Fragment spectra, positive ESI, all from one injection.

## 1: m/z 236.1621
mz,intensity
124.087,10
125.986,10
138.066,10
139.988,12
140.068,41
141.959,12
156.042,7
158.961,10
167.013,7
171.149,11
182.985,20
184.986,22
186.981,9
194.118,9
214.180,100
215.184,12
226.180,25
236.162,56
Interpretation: No formula scored well. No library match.

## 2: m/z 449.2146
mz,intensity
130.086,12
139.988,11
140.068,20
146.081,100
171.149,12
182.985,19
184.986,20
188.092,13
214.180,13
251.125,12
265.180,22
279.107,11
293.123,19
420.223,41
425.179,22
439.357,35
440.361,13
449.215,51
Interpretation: By mass alone: 146.081 C6H12NO3+. No formula scored well. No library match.

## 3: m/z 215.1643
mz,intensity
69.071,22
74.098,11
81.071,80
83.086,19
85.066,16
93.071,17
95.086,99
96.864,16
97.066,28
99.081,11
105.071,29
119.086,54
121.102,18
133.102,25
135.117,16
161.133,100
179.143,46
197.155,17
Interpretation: Neutral losses: H2O to 197.155, 2 H2O to 179.143, 3 H2O to 161.133. Likely formula C12H22O3 ([M+H]+, ion C12H23O3+). Estimated probability 0.84.

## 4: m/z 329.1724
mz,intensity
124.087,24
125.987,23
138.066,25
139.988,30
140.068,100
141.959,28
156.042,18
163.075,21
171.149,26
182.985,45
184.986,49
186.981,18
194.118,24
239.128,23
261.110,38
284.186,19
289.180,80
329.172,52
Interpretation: By mass alone: 138.066 C6H8N3O+, 124.087 C6H10N3+. No formula scored well. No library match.

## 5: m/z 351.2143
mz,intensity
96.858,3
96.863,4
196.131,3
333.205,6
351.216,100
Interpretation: Neutral losses: H2O to 333.205. Ion formula probably C18H32NaO5+.

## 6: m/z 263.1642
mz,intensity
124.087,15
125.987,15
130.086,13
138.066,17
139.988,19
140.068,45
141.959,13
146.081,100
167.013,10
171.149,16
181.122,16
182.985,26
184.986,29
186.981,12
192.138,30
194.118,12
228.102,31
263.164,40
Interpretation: No formula scored well. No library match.

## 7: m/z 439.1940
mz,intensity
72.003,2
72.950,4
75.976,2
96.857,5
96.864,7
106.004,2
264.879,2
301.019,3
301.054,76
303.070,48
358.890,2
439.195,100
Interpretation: Candidate ion formulas, none certain: C26H31O4S+, score 0.28. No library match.

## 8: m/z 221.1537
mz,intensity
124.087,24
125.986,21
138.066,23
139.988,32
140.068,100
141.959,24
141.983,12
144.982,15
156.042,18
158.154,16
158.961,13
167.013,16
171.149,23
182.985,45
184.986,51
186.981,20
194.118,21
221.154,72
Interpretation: Composition C14H21O2+; not identified further. A better scan would help confirm this. Much of the strong signal is not assigned to this ion.

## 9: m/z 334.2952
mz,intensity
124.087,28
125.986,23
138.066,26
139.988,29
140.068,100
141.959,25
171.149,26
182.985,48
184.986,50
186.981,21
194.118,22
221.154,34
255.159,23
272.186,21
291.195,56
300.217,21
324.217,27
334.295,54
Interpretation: By mass alone: 124.087 C6H10N3+. No formula scored well. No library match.

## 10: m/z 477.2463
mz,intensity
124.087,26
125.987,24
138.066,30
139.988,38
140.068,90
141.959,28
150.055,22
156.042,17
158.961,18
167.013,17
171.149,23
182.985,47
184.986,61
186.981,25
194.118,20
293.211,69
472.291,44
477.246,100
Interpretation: By mass alone: 138.066 C6H8N3O+, 124.087 C6H10N3+. No formula scored well. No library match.

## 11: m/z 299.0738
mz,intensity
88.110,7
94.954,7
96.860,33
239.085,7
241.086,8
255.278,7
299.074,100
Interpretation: Ion formula probably C17H15O3S+.

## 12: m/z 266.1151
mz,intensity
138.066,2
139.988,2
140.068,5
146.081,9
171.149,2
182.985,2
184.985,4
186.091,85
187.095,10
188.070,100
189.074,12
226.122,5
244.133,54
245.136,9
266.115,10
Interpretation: Composition C15H17NNaO2+; not identified further. Another ion of the same compound would help confirm this.

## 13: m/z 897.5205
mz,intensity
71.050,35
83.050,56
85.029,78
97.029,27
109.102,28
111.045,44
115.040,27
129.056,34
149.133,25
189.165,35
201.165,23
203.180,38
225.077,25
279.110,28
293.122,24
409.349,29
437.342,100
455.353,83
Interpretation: [M+H]+ of C47H76O16; a weak lead is CC1OC(OC2C(O)C(C)OC(OC3C(OC4CCC5(C)C(CCC6(C)C5CC=C5C7CC(C)(C)CCC7(C(=O)O)CCC56C)C4(C)CO)OCC(O)C3O)C2O)C(O)C(O)C1O or something close to it. Class: Prenol lipids. Estimated probability 0.52.
Candidates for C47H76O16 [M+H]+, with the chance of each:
  CC1OC(OC2C(O)C(C)OC(OC3C(OC4CCC5(C)C(CCC6(C)C5CC=C5C7CC(C)(C)CCC7(C(=O)O)CCC56C)C4(C)CO)OCC(O)C3O)C2O)C(O)C(O)C1O (0.34)
  something else (0.66)

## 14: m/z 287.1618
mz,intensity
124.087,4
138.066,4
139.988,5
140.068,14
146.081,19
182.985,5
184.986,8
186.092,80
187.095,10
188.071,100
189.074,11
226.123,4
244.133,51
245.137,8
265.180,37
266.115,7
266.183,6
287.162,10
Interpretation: Composition C16H24NaO3+; not identified further. Another ion of the same compound would help confirm this. Much of the strong signal is not assigned to this ion.

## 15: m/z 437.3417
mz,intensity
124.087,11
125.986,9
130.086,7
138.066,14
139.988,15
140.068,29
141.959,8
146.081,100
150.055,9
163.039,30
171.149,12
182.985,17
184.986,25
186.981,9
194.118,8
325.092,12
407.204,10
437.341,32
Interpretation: By mass alone: 146.081 C6H12NO3+, 138.066 C6H8N3O+, 124.087 C6H10N3+. No formula scored well. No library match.

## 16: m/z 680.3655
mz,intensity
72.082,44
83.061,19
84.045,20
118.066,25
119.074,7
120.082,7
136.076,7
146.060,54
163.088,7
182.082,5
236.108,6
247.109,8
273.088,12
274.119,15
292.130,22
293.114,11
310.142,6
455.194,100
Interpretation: By mass alone: 120.082 C8H10N+, 118.066 C8H8N+, 84.045 C4H6NO+, 83.061 C4H7N2+, 72.082 C4H10N+. Possible markers: 84.045 (glutamate or glutamine fragment). No formula scored well. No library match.

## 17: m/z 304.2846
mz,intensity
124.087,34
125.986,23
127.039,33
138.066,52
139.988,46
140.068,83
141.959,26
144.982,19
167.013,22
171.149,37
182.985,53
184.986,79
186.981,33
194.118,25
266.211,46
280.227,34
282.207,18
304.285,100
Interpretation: Composition C17H38NO3+; not identified further. A better scan would help confirm this. Much of the strong signal is not assigned to this ion.

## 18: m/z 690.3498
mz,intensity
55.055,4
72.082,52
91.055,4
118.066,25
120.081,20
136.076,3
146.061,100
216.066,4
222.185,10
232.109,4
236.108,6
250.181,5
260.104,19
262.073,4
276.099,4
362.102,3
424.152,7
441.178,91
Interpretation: By mass alone: 120.081 C8H10N+, 118.066 C8H8N+, 72.082 C4H10N+. Possible markers: 120.081 (phenylalanine immonium). No formula scored well. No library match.

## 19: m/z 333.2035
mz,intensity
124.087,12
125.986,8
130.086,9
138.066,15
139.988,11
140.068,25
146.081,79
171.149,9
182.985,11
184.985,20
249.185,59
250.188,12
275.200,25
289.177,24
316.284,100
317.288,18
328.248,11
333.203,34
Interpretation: By mass alone: 146.081 C6H12NO3+, 138.066 C6H8N3O+, 124.087 C6H10N3+. No formula scored well. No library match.

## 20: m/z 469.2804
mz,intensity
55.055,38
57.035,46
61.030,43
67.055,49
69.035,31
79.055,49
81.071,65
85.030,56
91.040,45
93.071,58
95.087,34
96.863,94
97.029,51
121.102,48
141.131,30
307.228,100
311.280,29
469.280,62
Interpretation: Neutral losses: C6H10O5 to 307.228. Ion formula probably C25H41O8+. Estimated probability 0.75.

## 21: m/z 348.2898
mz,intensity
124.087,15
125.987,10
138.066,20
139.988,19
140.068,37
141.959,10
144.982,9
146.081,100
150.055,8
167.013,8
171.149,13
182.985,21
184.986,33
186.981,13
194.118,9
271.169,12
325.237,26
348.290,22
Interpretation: Ion formula probably C22H38NO2+. Much of the strong signal is not assigned to this ion.

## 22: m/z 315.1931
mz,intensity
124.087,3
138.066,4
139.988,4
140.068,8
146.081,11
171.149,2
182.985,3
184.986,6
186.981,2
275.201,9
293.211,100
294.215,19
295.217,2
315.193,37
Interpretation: Composition C18H28NaO3+; not identified further. Another ion of the same compound would help confirm this. Much of the strong signal is not assigned to this ion.

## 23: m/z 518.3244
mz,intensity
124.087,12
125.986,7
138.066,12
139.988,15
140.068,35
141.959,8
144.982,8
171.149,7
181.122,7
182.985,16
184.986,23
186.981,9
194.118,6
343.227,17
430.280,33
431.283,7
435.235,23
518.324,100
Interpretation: By mass alone: 138.066 C6H8N3O+, 124.087 C6H10N3+. Candidate ion formulas, none certain: C24H50NNaO7P+, score 0.21. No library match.

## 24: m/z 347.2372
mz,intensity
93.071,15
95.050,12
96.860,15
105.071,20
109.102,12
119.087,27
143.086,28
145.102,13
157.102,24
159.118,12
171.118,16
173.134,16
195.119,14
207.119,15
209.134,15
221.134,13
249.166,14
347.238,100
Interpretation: Ion formula probably C25H31O+. Estimated probability 0.59.

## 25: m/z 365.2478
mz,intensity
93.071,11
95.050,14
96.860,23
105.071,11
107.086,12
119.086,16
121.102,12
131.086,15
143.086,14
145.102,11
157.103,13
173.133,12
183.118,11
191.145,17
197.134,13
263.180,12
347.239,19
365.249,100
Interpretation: Neutral losses: H2O to 347.239. Ion formula probably C25H33O2+. Estimated probability 0.79.
